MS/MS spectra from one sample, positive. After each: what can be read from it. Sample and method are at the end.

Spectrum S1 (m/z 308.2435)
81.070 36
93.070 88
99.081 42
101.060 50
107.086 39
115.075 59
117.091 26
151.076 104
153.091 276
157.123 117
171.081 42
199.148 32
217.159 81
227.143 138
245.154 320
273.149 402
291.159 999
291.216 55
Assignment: Ion formula C15H34NO5+; adduct and structure open. This scan alone may not settle the call. Much of the strong signal is not assigned to this ion. It comes off at 454 s.

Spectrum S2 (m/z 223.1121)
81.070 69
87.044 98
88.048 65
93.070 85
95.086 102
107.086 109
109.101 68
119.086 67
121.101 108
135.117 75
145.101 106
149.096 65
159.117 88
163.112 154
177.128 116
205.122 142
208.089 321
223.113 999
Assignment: Ion formula C16H15O+; adduct and structure open. It comes off at 454 s.

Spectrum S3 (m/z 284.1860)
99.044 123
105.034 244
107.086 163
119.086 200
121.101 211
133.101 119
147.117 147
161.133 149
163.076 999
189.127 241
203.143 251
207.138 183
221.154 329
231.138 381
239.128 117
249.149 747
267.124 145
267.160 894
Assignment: Likely formula C15H22O4 ([M+NH4]+, ion C15H26NO4+). (p = 0.96). It comes off at 459 s.
Fragment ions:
- 99.044 C5H7O2+ (loss of C10H19NO2)
- 105.034 C7H5O+ (loss of C8H21NO3)
- 107.086 C8H11+ (loss of C7H15NO4)
- 119.086 C9H11+ (loss of C6H15NO4)
- 121.101 C9H13+ (loss of C6H13NO4)
- 133.101 C10H13+ (loss of C5H13NO4)
- 147.117 C11H15+ (loss of C4H11NO4)
- 161.133 C12H17+ (loss of C3H9NO4)
- 189.127 C13H17O+ (loss of C2H9NO3)
- 203.143 C14H19O+ (loss of CH7NO3)
- 207.138 C13H19O2+ (loss of C2H7NO2)
- 221.154 C14H21O2+ (loss of CH5NO2)
- 231.138 C15H19O2+ (loss of 2 H2O + NH3)
- 239.128 C13H19O4+ (loss of C2H7N)
- 249.149 C15H21O3+ (loss of H2O + NH3)
- 267.160 C15H23O4+ (loss of NH3)

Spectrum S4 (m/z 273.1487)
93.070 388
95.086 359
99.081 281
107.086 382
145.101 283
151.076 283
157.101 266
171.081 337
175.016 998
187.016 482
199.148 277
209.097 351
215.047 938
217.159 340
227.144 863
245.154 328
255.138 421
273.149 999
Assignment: Ion formula C17H21O3+; adduct and structure open. (p = 0.99). It comes off at 460 s.
Fragment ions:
- 93.070 C7H9+ (loss of C10H12O3)
- 95.086 C7H11+ (loss of C10H10O3)
- 99.081 C6H11O+ (loss of C11H10O2)
- 107.086 C8H11+ (loss of C9H10O3)
- 145.101 C11H13+ (loss of C6H8O3)
- 151.076 C9H11O2+ (loss of C8H10O)
- 157.101 C12H13+ (loss of C5H8O3)
- 171.081 C12H11O+ (loss of C5H10O2)
- 199.148 C15H19+ (loss of C2H2O3)
- 209.097 C15H13O+ (loss of C2H8O2)
- 217.159 C15H21O+ (loss of C2O2)
- 227.144 C16H19O+ (loss of CH2O2)
- 245.154 C16H21O2+ (loss of CO)
- 255.138 C17H19O2+ (loss of H2O)
- 273.149 C17H21O3+ (precursor)

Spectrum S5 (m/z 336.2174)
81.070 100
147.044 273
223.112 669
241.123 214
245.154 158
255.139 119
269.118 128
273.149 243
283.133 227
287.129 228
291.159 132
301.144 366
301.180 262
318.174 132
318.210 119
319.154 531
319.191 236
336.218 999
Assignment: Likely formula C19H26O4 ([M+NH4]+, ion C19H30NO4+). (p = 0.90). It comes off at 461 s.
Fragment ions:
- 81.070 C6H9+
- 147.044 C9H7O2+ (loss of C10H23NO2)
- 223.112 C16H15O+ (loss of C3H15NO3)
- 241.123 C16H17O2+ (loss of C3H13NO2)
- 245.154 C16H21O2+ (loss of C3H9NO2)
- 255.139 C17H19O2+ (loss of C2H11NO2)
- 273.149 C17H21O3+ (loss of C2H9NO)
- 291.159 C17H23O4+ (loss of C2H7N)
- 301.180 C19H25O3+ (loss of H2O + NH3)
- 319.191 C19H27O4+ (loss of NH3)
- 336.218 C19H30NO4+ (precursor)

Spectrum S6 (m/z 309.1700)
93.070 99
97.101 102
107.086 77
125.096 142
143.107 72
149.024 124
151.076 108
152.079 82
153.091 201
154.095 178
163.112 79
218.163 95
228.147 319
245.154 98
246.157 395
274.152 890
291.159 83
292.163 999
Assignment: Ion formula probably C17H25O5+. Much of the strong signal is not assigned to this ion. It comes off at 462 s.

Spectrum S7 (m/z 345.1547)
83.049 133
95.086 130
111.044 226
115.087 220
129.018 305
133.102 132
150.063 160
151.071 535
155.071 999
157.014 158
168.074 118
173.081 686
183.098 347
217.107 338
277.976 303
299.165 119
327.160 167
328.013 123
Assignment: The ion at 173.081 would be the monomer if this is a proton-bound dimer. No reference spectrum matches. Formula: undetermined. Small ions: 173.081 C8H13O4+, 157.014 C6H5O5+, 155.071 C8H11O3+, 133.102 C10H13+, 129.018 C5H5O4+, 115.087 C5H11N2O+, 111.044 C6H7O2+, 95.086 C7H11+, 83.049 C5H7O+. It comes off at 462 s.

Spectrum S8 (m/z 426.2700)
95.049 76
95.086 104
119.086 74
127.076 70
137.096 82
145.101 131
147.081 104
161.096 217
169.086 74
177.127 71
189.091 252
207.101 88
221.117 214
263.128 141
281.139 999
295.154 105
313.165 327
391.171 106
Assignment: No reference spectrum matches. Formula candidates: C19H40NO9+ (score 0.20, explains 70%). Small ions: 145.101 C11H13+, 137.096 C9H13O+, 127.076 C7H11O2+, 119.086 C9H11+, 95.086 C7H11+, 95.049 C6H7O+. It comes off at 465 s.

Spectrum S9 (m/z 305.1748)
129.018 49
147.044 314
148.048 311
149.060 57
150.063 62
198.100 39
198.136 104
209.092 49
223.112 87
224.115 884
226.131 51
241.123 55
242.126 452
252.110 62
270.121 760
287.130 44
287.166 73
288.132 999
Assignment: Ion formula C18H25O4+; adduct and structure open. This scan alone may not settle the call. Much of the strong signal is not assigned to this ion. It comes off at 466 s.

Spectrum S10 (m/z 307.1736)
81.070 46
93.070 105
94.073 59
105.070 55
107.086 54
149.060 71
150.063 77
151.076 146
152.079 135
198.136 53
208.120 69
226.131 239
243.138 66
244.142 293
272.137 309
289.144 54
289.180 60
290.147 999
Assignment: Ion formula probably C17H24NO4+. The selected precursor is its M+1 isotope peak. It comes off at 466 s.

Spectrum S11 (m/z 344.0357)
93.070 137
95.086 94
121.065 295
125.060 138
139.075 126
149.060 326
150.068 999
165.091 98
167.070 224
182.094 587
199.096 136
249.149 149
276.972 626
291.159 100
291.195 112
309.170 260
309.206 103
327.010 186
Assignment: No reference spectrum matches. Formula candidates: C14H15ClNO5S+ (score 0.37, explains 76%). Neutral losses: NH3 to 327.010. Small ions: 125.060 C7H9O2+, 121.065 C8H9O+, 95.086 C7H11+, 93.070 C7H9+. It comes off at 468 s.

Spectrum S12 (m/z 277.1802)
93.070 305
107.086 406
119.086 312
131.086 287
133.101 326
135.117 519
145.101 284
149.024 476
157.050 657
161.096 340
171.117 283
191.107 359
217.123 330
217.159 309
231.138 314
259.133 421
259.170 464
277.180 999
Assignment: Ion formula C17H25O3+; adduct and structure open. (p = 1.00). It comes off at 470 s.
Fragment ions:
- 93.070 C7H9+ (loss of C10H16O3)
- 107.086 C8H11+ (loss of C9H14O3)
- 119.086 C9H11+ (loss of C8H14O3)
- 131.086 C10H11+ (loss of C7H14O3)
- 133.101 C10H13+ (loss of C7H12O3)
- 135.117 C10H15+ (loss of C7H10O3)
- 145.101 C11H13+ (loss of C6H12O3)
- 149.024 C8H5O3+ (loss of C9H20)
- 161.096 C11H13O+ (loss of C6H12O2)
- 171.117 C13H15+ (loss of C4H10O3)
- 191.107 C12H15O2+ (loss of C5H10O)
- 217.123 C14H17O2+ (loss of C3H8O)
- 217.159 C15H21O+ (loss of C2H4O2)
- 231.138 C15H19O2+ (loss of C2H6O)
- 259.170 C17H23O2+ (loss of H2O)
- 277.180 C17H25O3+ (precursor)

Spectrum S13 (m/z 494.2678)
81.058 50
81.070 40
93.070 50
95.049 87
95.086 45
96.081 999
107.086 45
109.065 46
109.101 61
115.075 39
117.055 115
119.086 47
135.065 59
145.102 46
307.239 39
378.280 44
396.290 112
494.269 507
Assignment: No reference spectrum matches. Formula candidates: C26H41NO6P+ (score 0.24, explains 96%). Neutral losses: H3PO4 to 396.290. Small ions: 135.065 C5H11O4+, 117.055 C5H9O3+, 109.101 C8H13+, 96.081 C6H10N+, 95.049 C6H7O+, 93.070 C7H9+. It comes off at 471 s.

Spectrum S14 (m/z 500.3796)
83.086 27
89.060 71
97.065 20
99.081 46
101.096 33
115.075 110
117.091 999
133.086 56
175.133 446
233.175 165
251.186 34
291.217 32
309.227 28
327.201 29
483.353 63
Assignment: [M+NH4]+ of C24H50O9, probably PPG (8), CC(O)COC(C)COC(C)COC(C)COC(C)COC(C)COC(C)COC(C)CO. Likely class: Organooxygen compounds. (p = 0.77). It comes off at 472 s.
Fragment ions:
- 89.060 C4H9O2+ (piece *COC(C)CO)
- 99.081 C6H11O+
- 115.075 C6H11O2+
- 117.091 C6H13O2+
- 133.086 C6H13O3+
- 175.133 C9H19O3+
- 233.175 C12H25O4+
- 483.353 C24H51O9+ (loss of NH3)
Ranked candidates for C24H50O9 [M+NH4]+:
- PPG (8), CC(O)COC(C)COC(C)COC(C)COC(C)COC(C)COC(C)COC(C)CO, p=0.77
- OCCCOCCCOCCCOCCCOCCCOCCCOCCCOCCCO, p=0.05
- CC(O)COC(C)COC(C)COC(C)COCC(C)OCC(C)OCC(C)OCC(C)O, p=0.04
- something else, p=0.14

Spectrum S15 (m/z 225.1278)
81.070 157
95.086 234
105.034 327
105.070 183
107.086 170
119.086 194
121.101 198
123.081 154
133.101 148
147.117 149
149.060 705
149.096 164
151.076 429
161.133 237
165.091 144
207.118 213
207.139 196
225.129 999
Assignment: Ion formula C16H17O+; adduct and structure open. This ion alone may not settle the call. (p = 0.93). It comes off at 474 s.
Fragment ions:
- 81.070 C6H9+ (loss of C10H8O)
- 95.086 C7H11+ (loss of C9H6O)
- 105.034 C7H5O+ (loss of C9H12)
- 105.070 C8H9+ (loss of C8H8O)
- 107.086 C8H11+ (loss of C8H6O)
- 119.086 C9H11+ (loss of C7H6O)
- 121.101 C9H13+ (loss of C7H4O)
- 123.081 C8H11O+ (loss of C8H6)
- 133.101 C10H13+ (loss of C6H4O)
- 149.096 C10H13O+ (loss of C6H4)
- 207.118 C16H15+ (loss of H2O)
- 225.129 C16H17O+ (precursor)

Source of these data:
Source given for the study: environmental samples
Instrument: Q Exactive
Study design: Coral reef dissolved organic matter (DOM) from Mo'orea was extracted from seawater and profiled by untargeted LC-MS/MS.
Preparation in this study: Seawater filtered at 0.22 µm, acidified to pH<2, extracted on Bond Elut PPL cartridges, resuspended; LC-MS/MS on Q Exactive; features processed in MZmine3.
Method: Q Exactive LC-MS/MS, PPL extract
Material: seawater DOM (PPL extract)
Setting: coral reef, Mo'orea
Study: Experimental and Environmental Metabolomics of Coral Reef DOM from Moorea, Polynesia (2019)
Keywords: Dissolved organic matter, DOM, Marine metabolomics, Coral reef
